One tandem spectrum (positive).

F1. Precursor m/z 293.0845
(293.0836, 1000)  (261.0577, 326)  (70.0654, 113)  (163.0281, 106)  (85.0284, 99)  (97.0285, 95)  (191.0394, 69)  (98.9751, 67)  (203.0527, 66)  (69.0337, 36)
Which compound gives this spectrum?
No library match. No confident formula. Losses from the precursor: CH4O to 261.0577. Small ions: 85.0284 C4H5O2+, 70.0654 C4H8N+. Often a marker: 70.0654 (proline immonium); isomers are possible. Elutes at 20 s.

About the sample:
Sample origin: Homo sapiens
MS platform: Q Exactive
Sample metadata: method: C18 reverse phase, positive ESI, Q Exactive; material: arm skin swab; extract: ethanol-water (9:1)
